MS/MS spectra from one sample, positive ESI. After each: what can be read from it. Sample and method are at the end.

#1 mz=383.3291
57.070:160[C4H9+] 67.055:90[C5H7+] 69.070:278[C5H9+] 74.060:134 81.070:145[C6H9+] 83.086:164[C6H11+] 95.086:250[C7H11+] 97.065:103[C6H9O+] 97.101:116[C7H13+] 103.039:205 105.070:100[C8H9+] 107.086:123[C8H11+] 109.101:631[C8H13+] 119.086:57[C9H11+] 121.101:103[C9H13+] 123.117:172[C9H15+] 125.096:116[C8H13O+] 133.101:147[C10H13+] 135.117:109[C10H15+] 155.143:302[C10H19O+] 157.102:155[C12H13+] 159.117:121[C12H15+] 163.112:103[C11H15O+] 185.154:477 186.157:96 217.122:157 365.323:175[C27H41+ (loss of H2O)] 383.331:999[C27H43O+ (precursor)]
ID: Ion formula C27H43O+; adduct and structure open. Likely class: Steroids and steroid derivatives. A better scan would help confirm this. (p = 0.93). Retention 5.8 min.
Chance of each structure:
alfacalcidol, C=C1C(=CC=C2CCCC3(C)C2CCC3C(C)CCCC(C)C)CC(O)CC1O as [M+H-H2O]+, p=0.09
20,22-dihydroxycholesterol, CC(C)CCC(O)C(C)(O)C1CCC2C3CC=C4CC(O)CCC4(C)C3CCC21C as [M+H-2H2O]+, p=0.06
cholestan-6-oxo-3,5-diol (LMST01010126), CC(C)CCCC(C)C1CCC2C3CC(=O)C4(O)CC(O)CCC4(C)C3CCC12C as [M+H-2H2O]+, p=0.04
CC(C)CCCC(C)C1CCC2C3C(CCC12C)C1(C)CCC(O)CC1=CC3(O)O as [M+H-2H2O]+, p=0.04
25-Dehydrovitamin D3, C=C(C)CCCC(C)C1CCC2C(=CC=C3CC(O)CCC3=C)CCCC21C as [M+H]+, p=0.03
other, p=0.74

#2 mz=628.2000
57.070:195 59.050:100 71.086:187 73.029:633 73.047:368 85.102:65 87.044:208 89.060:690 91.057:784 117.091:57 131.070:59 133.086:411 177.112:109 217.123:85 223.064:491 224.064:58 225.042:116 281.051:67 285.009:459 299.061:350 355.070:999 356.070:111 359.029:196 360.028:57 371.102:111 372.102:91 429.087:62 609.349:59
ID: Likely siloxane background ion. A better scan would help confirm this. (p = 0.93). Retention 5.8 min.

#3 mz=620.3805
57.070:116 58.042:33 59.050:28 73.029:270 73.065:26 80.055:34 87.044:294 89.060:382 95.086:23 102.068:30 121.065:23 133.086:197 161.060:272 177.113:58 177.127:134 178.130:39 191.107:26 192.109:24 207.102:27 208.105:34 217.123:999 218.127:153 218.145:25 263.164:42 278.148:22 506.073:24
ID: Fragments with one fitting formula: 89.060 C4H9O2+, 87.044 C4H7O2+, 73.029 C3H5O2+, 57.070 C4H9+. Commonly read as 89.060 (polyethylene glycol unit), though other structures fit. Retention 5.8 min.

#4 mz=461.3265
57.070:50[C4H9+] 69.070:147[C5H9+] 73.029:87[C3H5O2+] 81.070:187[C6H9+] 83.086:65[C6H11+] 89.060:59 93.070:78[C7H9+] 95.086:162[C7H11+] 97.101:70[C7H13+] 107.086:140[C8H11+] 109.101:128[C8H13+] 119.086:999[C9H11+] 120.089:117 121.101:81[C9H13+] 123.117:83[C9H15+] 133.086:50 135.081:240[C9H11O+] 135.117:87[C10H15+] 147.117:54[C11H15+] 149.133:65[C11H17+] 151.076:90[C9H11O2+] 167.070:334[C9H11O3+] 189.090:65[C12H13O2+] 207.102:53[C12H15O3+] 399.326:64[C27H43O2+ (loss of CH2O3)] 415.320:65[C27H43O3+ (loss of CH2O2)] 417.337:129[C27H45O3+ (loss of CO2)] 443.315:95[C28H43O4+ (loss of H2O)]
ID: Ion formula C28H45O5+; adduct and structure open. A better scan would help confirm this. (p = 0.95). Retention 5.9 min.

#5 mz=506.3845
57.070:64[C4H9+] 69.070:128[C5H9+] 71.086:79[C5H11+] 73.029:269[C3H5O2+] 81.070:130[C6H9+] 85.101:53[C6H13+] 87.044:86[C4H7O2+] 89.060:359 95.086:296[C7H11+] 97.101:99[C7H13+] 107.086:74[C8H11+] 109.101:65[C8H13+] 123.117:72[C9H15+] 133.086:104 145.914:56 151.076:111[C9H11O2+] 165.055:81[C9H9O3+] 167.071:999[C9H11O3+] 189.090:102[C12H13O2+] 205.085:64[C12H13O3+] 415.320:237[C27H43O3+ (loss of C3H9NO2)] 425.304:134[C28H41O3+ (loss of C2H11NO2)] 443.316:824[C28H43O4+ (loss of C2H9NO)] 444.318:126
ID: Ion formula probably C30H52NO5+. (p = 0.78). Retention 5.9 min.

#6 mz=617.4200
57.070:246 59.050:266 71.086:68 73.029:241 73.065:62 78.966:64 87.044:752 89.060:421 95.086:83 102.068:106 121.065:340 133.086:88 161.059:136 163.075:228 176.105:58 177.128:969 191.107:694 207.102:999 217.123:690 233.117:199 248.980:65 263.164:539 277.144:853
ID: Fragments with one fitting formula: 95.086 C7H11+, 89.060 C4H9O2+, 87.044 C4H7O2+, 73.065 C4H9O+, 73.029 C3H5O2+, 71.086 C5H11+, 59.050 C3H7O+, 57.070 C4H9+. Commonly read as 89.060 (polyethylene glycol unit), though other structures fit. Tentative formulas, best first: C40H57O5+ (98% of fragment height); C33H62O8P+ (100% of fragment height). Retention 5.9 min.

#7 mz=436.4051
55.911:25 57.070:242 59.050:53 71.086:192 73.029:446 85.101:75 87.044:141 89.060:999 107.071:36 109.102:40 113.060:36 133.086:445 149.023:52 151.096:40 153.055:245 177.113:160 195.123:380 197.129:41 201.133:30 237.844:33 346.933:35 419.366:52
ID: Fragments with one fitting formula: 89.060 C4H9O2+, 87.044 C4H7O2+, 85.101 C6H13+, 73.029 C3H5O2+, 71.086 C5H11+, 59.050 C3H7O+, 57.070 C4H9+. Commonly read as 89.060 (polyethylene glycol unit), though other structures fit. Retention 5.9 min.

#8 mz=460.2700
69.070:59[C5H9+] 73.029:97[C3H5O2+] 81.070:61[C6H9+] 83.086:46[C6H11+] 89.060:101 95.086:109[C7H11+] 107.086:91[C8H11+] 109.101:119[C8H13+] 111.081:86[C7H11O+] 119.086:999[C9H11+] 120.089:99 121.101:60[C9H13+] 123.117:66[C9H15+] 133.086:62 133.101:55[C10H13+] 135.080:251[C9H11O+] 135.117:66[C10H15+] 137.096:67[C9H13O+] 145.101:34 147.117:79[C11H15+] 165.091:67[C10H13O2+] 171.117:78[C13H15+] 289.252:44 379.336:136 380.340:49 397.347:415 398.350:139 415.358:68
ID: Ion formula probably C27H34N5O2+. A better scan would help confirm this. (p = 0.78). Retention 5.9 min.

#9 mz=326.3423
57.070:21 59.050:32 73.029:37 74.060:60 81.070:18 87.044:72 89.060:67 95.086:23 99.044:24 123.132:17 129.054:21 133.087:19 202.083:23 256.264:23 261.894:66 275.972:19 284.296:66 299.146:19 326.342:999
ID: Ion formula C21H44NO+; adduct and structure open. A better scan would help confirm this. Retention 5.9 min.

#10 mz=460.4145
69.070:96[C5H9+] 73.029:86[C3H5O2+] 81.070:101[C6H9+] 83.086:71[C6H11+] 89.060:91 95.086:160[C7H11+] 97.101:57[C7H13+] 107.086:103[C8H11+] 109.101:142[C8H13+] 111.080:111[C7H11O+] 119.086:999[C9H11+] 120.089:99 121.101:61[C9H13+] 123.117:86[C9H15+] 133.101:74[C10H13+] 135.081:230[C9H11O+] 135.117:60[C10H15+] 137.096:77[C9H13O+] 147.117:77[C11H15+] 149.096:77[C10H13O+] 165.091:557[C10H13O2+] 166.094:70 171.117:105[C13H15+] 205.122:66[C13H17O2+] 379.336:160[C28H43+ (loss of C2H11NO2)] 397.347:699[C28H45O+ (loss of C2H9NO)] 398.350:195 415.357:92[C28H47O2+ (loss of C2H7N)]
ID: Ion C30H54NO2+, likely [M+NH4]+ of C30H50O2; structure open. (p = 0.77). Retention 5.9 min.

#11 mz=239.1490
57.070:24 59.050:104[C3H7O+] 67.055:31 73.029:289[C3H5O2+] 87.044:47[C4H7O2+] 89.060:999[C4H9O2+ from *CCOCCO] 90.063:23 91.055:24 95.086:43[C7H11+] 101.061:29 103.039:29 103.076:106[C5H11O2+] 105.013:22 109.102:33 113.950:23 133.086:431[C6H13O3+ from *CCOCCOCCO] 151.096:27 177.112:35 195.122:294[C8H19O5+ (loss of C2H4O)] 198.185:107 239.149:33[C10H23O6+ (precursor)]
ID: [M+H]+ of C10H22O6, probably pentaethylene glycol, OCCOCCOCCOCCOCCO. Likely class: Organooxygen compounds. (p = 0.86). Retention 6.0 min.
Chance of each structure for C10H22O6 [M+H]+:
pentaethylene glycol, OCCOCCOCCOCCOCCO, p=0.86
other, p=0.14

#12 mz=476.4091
57.070:81[C4H9+] 71.086:66[C5H11+] 81.070:128[C6H9+] 83.086:73[C6H11+] 89.060:308 93.070:94[C7H9+] 95.085:131[C7H11+] 101.060:67[C5H9O2+] 109.101:123[C8H13+] 111.080:109[C7H11O+] 123.117:74[C9H15+] 133.086:225 133.101:74[C10H13+] 135.117:70[C10H15+] 145.101:71[C11H13+] 165.091:83[C10H13O2+] 285.258:177[C21H33+] 289.253:67[C20H33O+] 319.264:224[C21H35O2+] 331.299:160[C23H39O+] 347.178:92 371.332:108[C26H43O+] 395.331:415[C28H43O+ (loss of C2H11NO2)] 396.338:123 413.342:981[C28H45O2+ (loss of C2H9NO)] 414.345:322 431.352:999[C28H47O3+ (loss of C2H7N)] 432.355:337
ID: Ion formula probably C30H54NO3+. (p = 0.88). Retention 6.0 min.

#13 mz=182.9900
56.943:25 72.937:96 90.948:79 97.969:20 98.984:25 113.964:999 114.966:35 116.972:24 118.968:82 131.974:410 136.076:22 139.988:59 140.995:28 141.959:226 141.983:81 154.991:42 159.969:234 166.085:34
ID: Likely inorganic or metal-containing ion. (p = 0.80). Retention 6.0 min.

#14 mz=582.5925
73.029:22 89.060:46 133.086:25 281.295:351[C18H37N2+] 282.278:999[C18H36NO+] 283.282:191 299.306:274[C18H39N2O+] 300.309:52 537.535:195[C34H69N2O2+ (loss of C2H7N)] 538.540:80
ID: Ion formula probably C36H76N3O2+. (p = 0.58). Retention 6.0 min.
Chance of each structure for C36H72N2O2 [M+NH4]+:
N-[2-(hexadecanoylamino)ethyl]octadecanamide, CCCCCCCCCCCCCCCCCC(=O)NCCNC(=O)CCCCCCCCCCCCCCC, p=0.16
other, p=0.84

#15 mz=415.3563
73.029:86[C3H5O2+] 89.060:98 95.086:24 107.086:46[C8H11+] 109.101:27 119.086:999[C9H11+] 120.089:103 133.086:64 135.081:73[C9H11O+] 151.076:106[C9H11O2+] 152.079:30 191.107:31 397.348:22 415.357:126[C28H47O2+ (precursor)]
ID: Ion formula probably C28H47O2+. (p = 0.66). Retention 6.0 min.

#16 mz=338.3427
55.055:89[C4H7+] 57.070:212[C4H9+] 67.055:79[C5H7+] 69.070:145[C5H9+] 71.086:87[C5H11+] 81.070:94[C6H9+] 83.086:312[C6H11+] 85.101:105[C6H13+] 87.915:58 89.060:69 95.086:254[C7H11+] 97.102:90[C7H13+] 100.076:66[C5H10NO+] 101.060:65 107.085:94[C8H11+] 109.101:83[C8H13+] 111.117:98[C8H15+] 113.097:84[C7H13O+] 114.092:73[C6H12NO+] 121.101:62[C9H13+] 135.117:101[C10H15+] 149.133:116[C11H17+] 237.014:66 278.102:69 298.310:999[C19H40NO+ (loss of C3H4)] 302.147:66 321.318:144 338.342:537[C22H44NO+ (precursor)]
ID: Ion formula C22H44NO+; adduct and structure open. (p = 0.99). Retention 6.0 min.

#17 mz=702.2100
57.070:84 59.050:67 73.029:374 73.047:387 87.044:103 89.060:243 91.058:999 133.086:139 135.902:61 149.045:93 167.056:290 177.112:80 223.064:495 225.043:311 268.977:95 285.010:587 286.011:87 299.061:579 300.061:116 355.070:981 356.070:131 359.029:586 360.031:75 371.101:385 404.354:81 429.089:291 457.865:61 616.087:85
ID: Likely siloxane background ion. (p = 0.95). Retention 6.0 min.

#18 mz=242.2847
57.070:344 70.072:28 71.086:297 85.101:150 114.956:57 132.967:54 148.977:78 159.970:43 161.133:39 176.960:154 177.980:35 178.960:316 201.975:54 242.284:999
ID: Ion formula C16H36N+; adduct and structure open. Retention 6.0 min.

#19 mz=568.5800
73.029:160[C3H5O2+] 87.044:66[C4H7O2+] 89.060:187 133.086:80 177.113:23 281.295:308[C18H37N2+] 282.278:999[C18H36NO+] 283.283:226 284.292:23 299.305:308[C18H39N2O+] 300.310:92 312.317:24 470.991:20 537.534:157[C34H69N2O2+ (loss of CH5N)] 538.538:77
ID: [M+NH4]+ of C35H70N2O2; a weak lead is N-[2-(hexadecanoylamino)ethyl]heptadecanamide, CCCCCCCCCCCCCCCCC(=O)NCCNC(=O)CCCCCCCCCCCCCCC or something close to it. (p = 0.59). Retention 6.1 min.
Chance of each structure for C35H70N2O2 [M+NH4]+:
N-[2-(hexadecanoylamino)ethyl]heptadecanamide, CCCCCCCCCCCCCCCCC(=O)NCCNC(=O)CCCCCCCCCCCCCCC, p=0.59
other, p=0.41

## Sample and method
Organism or sample type: Rattus norvegicus
Mass spectrometer: Q Exactive
Material: feces
Data set: ONR RatStudy
Keywords: Sleep Deprivation
MassIVE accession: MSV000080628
